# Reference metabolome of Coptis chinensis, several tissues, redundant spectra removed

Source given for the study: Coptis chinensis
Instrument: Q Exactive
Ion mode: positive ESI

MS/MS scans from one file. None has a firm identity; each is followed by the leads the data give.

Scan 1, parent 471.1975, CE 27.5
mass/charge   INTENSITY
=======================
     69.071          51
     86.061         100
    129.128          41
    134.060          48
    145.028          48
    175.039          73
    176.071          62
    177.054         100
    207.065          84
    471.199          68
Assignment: By mass alone: 129.128 C8H17O+, 86.061 C4H8NO+. No confident formula. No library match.

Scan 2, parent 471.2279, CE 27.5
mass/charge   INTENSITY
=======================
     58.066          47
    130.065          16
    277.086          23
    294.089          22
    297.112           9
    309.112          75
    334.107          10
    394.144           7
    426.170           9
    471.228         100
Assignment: Best ion formula, uncertain: C29H31N2O4+. Confidence 0.51.
Peaks: m/z 471.228 precursor | m/z 426.170 C27H24NO4+ | m/z 394.144 C26H20NO3+ | m/z 334.107 C20H16NO4+ | m/z 309.112 C19H17O4+ | m/z 297.112 C18H17O4+ | m/z 294.089 C18H14O4+• | m/z 277.086 C18H13O3+ | m/z 130.065 C9H8N+ | m/z 58.066 C3H8N+

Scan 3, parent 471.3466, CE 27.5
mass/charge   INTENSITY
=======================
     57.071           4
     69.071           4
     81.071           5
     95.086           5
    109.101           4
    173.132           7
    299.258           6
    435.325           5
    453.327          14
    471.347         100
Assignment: Likely formula C30H46O4 ([M+H]+, ion C30H47O4+). Confidence 0.90.
Structure candidates for C30H46O4 [M+H]+, most likely first: enoxolone, CC1(C(=O)O)CCC2(C)CCC3(C)C(=CC(=O)C4C5(C)CCC(O)C(C)(C)C5CCC43C)C2C1 (44%) | none of these (56%)
Peaks: m/z 471.347 precursor | m/z 435.325 C30H43O2+ | m/z 299.258 C18H35O3+ | m/z 173.132 C13H17+ | m/z 109.101 C8H13+ | m/z 95.086 C7H11+ | m/z 81.071 C6H9+ | m/z 69.071 C5H9+ | m/z 57.071 C4H9+

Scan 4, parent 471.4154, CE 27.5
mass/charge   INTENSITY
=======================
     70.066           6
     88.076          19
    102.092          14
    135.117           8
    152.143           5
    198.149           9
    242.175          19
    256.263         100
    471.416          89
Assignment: Best ion formula, uncertain: C27H55N2O4+. Confidence 0.51.
Peaks: m/z 471.416 precursor | m/z 256.263 C16H34NO+ | m/z 242.175 C13H24NO3+ | m/z 198.149 C11H20NO2+ | m/z 152.143 C10H18N+ | m/z 135.117 C10H15+ | m/z 102.092 C5H12NO+ | m/z 88.076 C4H10NO+ | m/z 70.066 C4H8N+

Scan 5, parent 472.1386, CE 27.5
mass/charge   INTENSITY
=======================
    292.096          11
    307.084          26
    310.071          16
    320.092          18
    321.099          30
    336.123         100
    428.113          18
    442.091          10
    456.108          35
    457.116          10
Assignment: Candidate ion formulas, none certain: C27H22NO7+ (score 0.75, explains 96%). Top candidate: [M+H]+ of C27H21NO7. If C27H22NO7+: assigned ions: 456.108 C26H18NO7+, 442.091 C25H16NO7+, 428.113 C25H18NO6+, 336.123 C20H18NO4+, 320.092 C19H14NO4+, 310.071 C17H12NO5+. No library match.

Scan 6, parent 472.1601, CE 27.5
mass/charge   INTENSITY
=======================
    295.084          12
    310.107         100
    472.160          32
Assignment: Likely formula C24H25NO9 ([M+H]+, ion C24H26NO9+). Confidence 0.86.
Peaks: m/z 472.160 precursor | m/z 310.107 C18H16NO4+ | m/z 295.084 C17H13NO4+•

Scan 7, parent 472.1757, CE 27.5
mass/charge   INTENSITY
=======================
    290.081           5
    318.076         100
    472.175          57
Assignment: Best ion formula, uncertain: C28H26NO6+. Confidence 0.83.
Peaks: m/z 472.175 precursor | m/z 318.076 C19H12NO4+ | m/z 290.081 C18H12NO3+

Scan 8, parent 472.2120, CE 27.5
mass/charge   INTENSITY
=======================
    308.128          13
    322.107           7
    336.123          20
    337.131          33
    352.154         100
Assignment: Candidate ion formulas, none certain: C29H30NO5+ (score 0.86, explains 100%). Top candidate: [M+H]+ of C29H29NO5. If C29H30NO5+: peaks explained: 352.154 C21H22NO4+, 336.123 C20H18NO4+, 322.107 C19H16NO4+, 308.128 C19H18NO3+. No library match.

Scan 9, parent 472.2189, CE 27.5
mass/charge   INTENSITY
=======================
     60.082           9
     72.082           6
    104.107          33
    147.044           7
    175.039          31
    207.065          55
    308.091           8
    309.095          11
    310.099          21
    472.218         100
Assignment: By mass alone: 104.107 C5H14NO+. Commonly read as 104.107 (choline), though other structures fit. No confident formula. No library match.

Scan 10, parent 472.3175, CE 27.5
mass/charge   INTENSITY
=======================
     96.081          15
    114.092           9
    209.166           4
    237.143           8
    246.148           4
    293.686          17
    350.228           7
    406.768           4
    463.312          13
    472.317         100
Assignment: By mass alone: 114.092 C6H12NO+, 96.081 C6H10N+. No confident formula. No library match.

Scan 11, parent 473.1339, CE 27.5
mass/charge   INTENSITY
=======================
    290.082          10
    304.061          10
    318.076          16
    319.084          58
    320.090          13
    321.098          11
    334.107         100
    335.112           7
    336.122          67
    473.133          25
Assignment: Candidate ion formulas, none certain: C26H21N2O7+ (score 0.42, explains 92%). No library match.

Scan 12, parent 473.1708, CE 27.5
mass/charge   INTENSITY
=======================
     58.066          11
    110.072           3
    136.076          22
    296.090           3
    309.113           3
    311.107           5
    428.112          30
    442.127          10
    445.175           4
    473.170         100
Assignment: Best ion formula, uncertain: C27H25N2O6+. Confidence 0.51.
Peaks: m/z 473.170 precursor | m/z 445.175 C26H25N2O5+ | m/z 442.127 C26H20NO6+ | m/z 428.112 C25H18NO6+ | m/z 311.107 C22H15O2+ | m/z 309.113 C19H17O4+ | m/z 136.076 C8H10NO+ | m/z 58.066 C3H8N+

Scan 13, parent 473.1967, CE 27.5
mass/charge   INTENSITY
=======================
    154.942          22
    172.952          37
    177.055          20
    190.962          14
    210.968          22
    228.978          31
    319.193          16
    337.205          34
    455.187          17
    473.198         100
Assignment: Mass differences fit H2O to 455.187. Candidate ion formulas, none certain: C23H35Cl2N2O4+ (score 0.16, explains 91%). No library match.

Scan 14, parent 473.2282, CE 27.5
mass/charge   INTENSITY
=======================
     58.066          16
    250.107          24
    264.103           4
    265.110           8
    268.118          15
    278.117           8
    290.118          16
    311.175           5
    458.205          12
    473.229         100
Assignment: Mass differences fit C6H10O5 to 311.175. No confident formula. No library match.

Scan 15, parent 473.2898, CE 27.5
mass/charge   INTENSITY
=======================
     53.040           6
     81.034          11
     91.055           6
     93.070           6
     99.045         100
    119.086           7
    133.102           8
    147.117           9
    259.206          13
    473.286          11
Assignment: Best ion formula, uncertain: C28H41O6+. Confidence 0.89.
Peaks: m/z 473.286 precursor | m/z 259.206 C18H27O+ | m/z 147.117 C11H15+ | m/z 133.102 C10H13+ | m/z 119.086 C9H11+ | m/z 99.045 C5H7O2+ | m/z 93.070 C7H9+ | m/z 91.055 C7H7+ | m/z 81.034 C5H5O+ | m/z 53.040 C4H5+

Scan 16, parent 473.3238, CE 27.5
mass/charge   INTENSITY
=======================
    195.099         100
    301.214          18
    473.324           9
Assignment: Best ion formula, uncertain: C27H46NaO5+. Confidence 0.68.
Peaks: m/z 473.324 precursor | m/z 301.214 C18H30NaO2+ | m/z 195.099 C9H16NaO3+

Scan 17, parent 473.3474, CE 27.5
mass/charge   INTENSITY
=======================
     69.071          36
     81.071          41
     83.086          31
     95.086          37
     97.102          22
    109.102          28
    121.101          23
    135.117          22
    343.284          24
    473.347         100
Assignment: Best ion formula, uncertain: C26H49O7+. Confidence 0.67.
Peaks: m/z 473.347 precursor | m/z 343.284 C20H39O4+ | m/z 135.117 C10H15+ | m/z 121.101 C9H13+ | m/z 109.102 C8H13+ | m/z 97.102 C7H13+ | m/z 95.086 C7H11+ | m/z 83.086 C6H11+ | m/z 81.071 C6H9+ | m/z 69.071 C5H9+

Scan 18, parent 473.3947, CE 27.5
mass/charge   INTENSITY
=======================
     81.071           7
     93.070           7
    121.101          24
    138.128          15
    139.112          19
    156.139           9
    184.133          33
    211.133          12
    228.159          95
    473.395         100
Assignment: By mass alone: 156.139 C9H18NO+, 139.112 C9H15O+, 138.128 C9H16N+, 121.101 C9H13+, 93.070 C7H9+. Candidate ion formulas, none certain: C26H53N2O5+ (score 0.48, explains 78%). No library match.

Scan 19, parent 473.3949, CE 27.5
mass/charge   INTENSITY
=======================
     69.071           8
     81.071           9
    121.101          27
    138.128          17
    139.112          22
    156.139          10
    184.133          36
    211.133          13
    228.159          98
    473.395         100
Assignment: Candidate ion formulas, none certain: C26H53N2O5+ (score 0.57, explains 88%). If C26H53N2O5+: main product ions: 228.159 C12H22NO3+, 211.133 C12H19O3+, 184.133 C10H18NO2+, 156.139 C9H18NO+, 139.112 C9H15O+, 138.128 C9H16N+, 121.101 C9H13+, 81.071 C6H9+, 69.071 C5H9+. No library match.

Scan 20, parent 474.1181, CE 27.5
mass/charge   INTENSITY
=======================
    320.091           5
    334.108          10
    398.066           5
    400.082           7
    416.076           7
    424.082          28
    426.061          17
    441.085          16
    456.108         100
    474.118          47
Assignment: Best ion formula, uncertain: C26H20NO8+. Confidence 0.84.
Structure candidates for C26H19NO8 [M+H]+, most likely first: Cervinomycin C3, COc1cc2oc3c(O)c4c(c(O)c3c(=O)c2cc1O)-c1c(cc2cc(C)[nH]c(=O)c2c1O)CC4 (6%) | COc1cc2c(cc1O)-c1c(-c3ccc(O)c(O)c3)c3c4cc(O)c(O)cc4oc(=O)c3n1CC2 (5%) | none of these (89%)
Peaks: m/z 474.118 precursor | m/z 456.108 C26H18NO7+ | m/z 441.085 C25H15NO7+• | m/z 424.082 C25H14NO6+ | m/z 416.076 C23H14NO7+ | m/z 400.082 C23H14NO6+ | m/z 398.066 C23H12NO6+ | m/z 334.108 C20H16NO4+ | m/z 320.091 C19H14NO4+

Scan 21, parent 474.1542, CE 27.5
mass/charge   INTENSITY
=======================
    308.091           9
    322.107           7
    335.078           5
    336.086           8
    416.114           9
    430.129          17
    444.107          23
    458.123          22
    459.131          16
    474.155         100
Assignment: Best ion formula, uncertain: C27H24NO7+. Confidence 0.58.
Peaks: m/z 474.155 precursor | m/z 459.131 C26H21NO7+• | m/z 458.123 C26H20NO7+ | m/z 444.107 C25H18NO7+ | m/z 430.129 C25H20NO6+ | m/z 416.114 C24H18NO6+ | m/z 336.086 C19H14NO5+ | m/z 335.078 C19H13NO5+• | m/z 322.107 C19H16NO4+ | m/z 308.091 C18H14NO4+

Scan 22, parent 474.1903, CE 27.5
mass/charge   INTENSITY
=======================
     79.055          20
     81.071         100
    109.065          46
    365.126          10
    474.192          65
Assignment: Best ion formula, uncertain: C28H28NO6+. Confidence 0.69.
Peaks: m/z 474.192 precursor | m/z 109.065 C7H9O+ | m/z 81.071 C6H9+ | m/z 79.055 C6H7+

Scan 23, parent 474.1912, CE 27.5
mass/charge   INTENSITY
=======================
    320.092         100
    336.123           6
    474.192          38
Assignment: Candidate ion formulas, none certain: C20H32N3O8S+ (score 0.12, explains 100%). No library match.

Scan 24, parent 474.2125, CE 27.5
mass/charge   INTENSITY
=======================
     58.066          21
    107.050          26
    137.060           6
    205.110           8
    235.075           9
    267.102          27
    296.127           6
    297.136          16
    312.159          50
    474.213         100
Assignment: Best ion formula, uncertain: C25H32NO8+. Confidence 0.58.
Peaks: m/z 474.213 precursor | m/z 312.159 C19H22NO3+ | m/z 297.136 C18H19NO3+• | m/z 296.127 C18H18NO3+ | m/z 267.102 C17H15O3+ | m/z 235.075 C16H11O2+ | m/z 205.110 C12H15NO2+• | m/z 137.060 C8H9O2+ | m/z 107.050 C7H7O+ | m/z 58.066 C3H8N+

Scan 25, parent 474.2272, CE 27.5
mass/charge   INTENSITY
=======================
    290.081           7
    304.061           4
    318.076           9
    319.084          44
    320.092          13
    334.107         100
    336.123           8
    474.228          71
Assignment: Candidate ion formulas, none certain: C29H32NO5+ (score 0.89, explains 95%). If C29H32NO5+: fragment formulas: 336.123 C20H18NO4+, 334.107 C20H16NO4+, 320.092 C19H14NO4+, 318.076 C19H12NO4+, 304.061 C18H10NO4+, 290.081 C18H12NO3+. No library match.

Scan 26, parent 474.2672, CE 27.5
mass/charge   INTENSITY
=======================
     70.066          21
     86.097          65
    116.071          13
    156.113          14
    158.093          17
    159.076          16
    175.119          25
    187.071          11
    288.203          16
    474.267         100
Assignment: By mass alone: 159.076 C6H11N2O3+, 158.093 C6H12N3O2+, 156.113 C7H14N3O+, 116.071 C5H10NO2+, 86.097 C5H12N+. Commonly read as 86.097 (leucine or isoleucine immonium), though other structures fit. No confident formula. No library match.

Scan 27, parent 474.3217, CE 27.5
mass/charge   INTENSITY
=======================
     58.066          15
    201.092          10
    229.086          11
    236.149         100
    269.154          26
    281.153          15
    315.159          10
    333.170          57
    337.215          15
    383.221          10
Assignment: Best ion formula, uncertain: C28H44NO5+. Confidence 0.63.
Peaks: m/z 333.170 C19H25O5+ | m/z 315.159 C19H23O4+ | m/z 269.154 C18H21O2+ | m/z 236.149 C10H22NO5+ | m/z 229.086 C14H13O3+ | m/z 201.092 C13H13O2+ | m/z 58.066 C3H8N+

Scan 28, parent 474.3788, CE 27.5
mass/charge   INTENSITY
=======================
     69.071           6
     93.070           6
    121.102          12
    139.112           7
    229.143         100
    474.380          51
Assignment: Candidate ion formulas, none certain: C26H52NO6+ (score 0.87, explains 78%). If C26H52NO6+: assigned ions: 229.143 C12H21O4+, 139.112 C9H15O+, 121.102 C9H13+, 93.070 C7H9+, 69.071 C5H9+. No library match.

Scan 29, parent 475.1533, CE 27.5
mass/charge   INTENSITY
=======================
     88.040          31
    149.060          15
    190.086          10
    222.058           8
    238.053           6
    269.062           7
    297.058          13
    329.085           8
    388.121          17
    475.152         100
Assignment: Probably not a sample metabolite as such: calcium adduct ion, CaC17H31N4O7S+. Confidence 0.56.

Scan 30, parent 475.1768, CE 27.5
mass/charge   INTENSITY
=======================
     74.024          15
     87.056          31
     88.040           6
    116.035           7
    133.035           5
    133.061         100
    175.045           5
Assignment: By mass alone: 116.035 C4H6NO3+, 88.040 C3H6NO2+, 87.056 C3H7N2O+. No confident formula. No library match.

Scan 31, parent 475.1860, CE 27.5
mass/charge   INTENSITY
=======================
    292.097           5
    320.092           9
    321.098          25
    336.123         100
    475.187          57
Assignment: Likely formula C27H23NO6 ([M+NH4]+, ion C27H27N2O6+). Confidence 0.81.
Structure candidates for C27H23NO6 [M+NH4]+, most likely first: COc1ccc2c(c1OC)C(OC(=O)c1ccccc1)N1CCc3cc4c(cc3C1=C2)OCO4 (in silico) (20%) | none of these (80%)
Peaks: m/z 475.187 precursor | m/z 336.123 C20H18NO4+ | m/z 320.092 C19H14NO4+ | m/z 292.097 C18H14NO3+

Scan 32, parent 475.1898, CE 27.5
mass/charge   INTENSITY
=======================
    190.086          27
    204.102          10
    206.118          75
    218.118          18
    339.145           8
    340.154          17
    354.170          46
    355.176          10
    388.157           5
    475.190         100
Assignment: Best ion formula, uncertain: C24H31N2O6S+. Confidence 0.59.
Peaks: m/z 475.190 precursor | m/z 388.157 C21H26NO4S+ | m/z 354.170 C21H24NO4+ | m/z 340.154 C20H22NO4+ | m/z 218.118 C13H16NO2+ | m/z 206.118 C12H16NO2+ | m/z 204.102 C12H14NO2+ | m/z 190.086 C11H12NO2+

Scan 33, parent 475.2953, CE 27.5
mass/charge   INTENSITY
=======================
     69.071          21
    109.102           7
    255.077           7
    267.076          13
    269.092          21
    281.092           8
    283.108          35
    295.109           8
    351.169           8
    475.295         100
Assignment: Best ion formula, uncertain: C30H39N2O3+. Confidence 0.58.
Structure candidates for C30H38N2O3 [M+H]+, most likely first: COc1cccc2c1Nc1c(C)cc(O)cc1N(CC=C(C)CCC=C(C)CCC=C(C)C)C2=O (37%) | COc1ccc2c(c1)N(CC=C(C)CCC=C(C)CCC=C(C)C)C(=O)c1cccc(OC)c1N2 (8%) | COc1cc(C)c2c(c1)N(CC=C(C)CCC=C(C)CCC=C(C)C)C(=O)c1cccc(O)c1N2 (8%) | none of these (47%)
Peaks: m/z 475.295 precursor | m/z 295.109 C17H15N2O3+ | m/z 283.108 C16H15N2O3+ | m/z 281.092 C16H13N2O3+ | m/z 269.092 C15H13N2O3+ | m/z 267.076 C15H11N2O3+ | m/z 255.077 C14H11N2O3+ | m/z 109.102 C8H13+ | m/z 69.071 C5H9+

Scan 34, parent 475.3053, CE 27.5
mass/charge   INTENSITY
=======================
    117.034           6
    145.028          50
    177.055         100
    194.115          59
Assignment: Tentatively COc1cc(C=CC(=O)OCCCCCCCCC=CCCCCCCCC(=O)O)ccc1O or a related isomer (C28H42O6, [M+H]+). Confidence 0.51.
Structure candidates for C28H42O6 [M+H]+, most likely first: COc1cc(C=CC(=O)OCCCCCCCCC=CCCCCCCCC(=O)O)ccc1O (24%) | COC(=O)C=CCCCCCCCCCCCCCCOC(=O)C=Cc1ccc(O)c(OC)c1 (12%) | CCCCCCC(CC=CCCCCCCCC(=O)O)OC(=O)C=Cc1ccc(O)c(OC)c1 (7%) | none of these (57%)
Peaks: m/z 177.055 C10H9O3+ | m/z 145.028 C9H5O2+ | m/z 117.034 C8H5O+
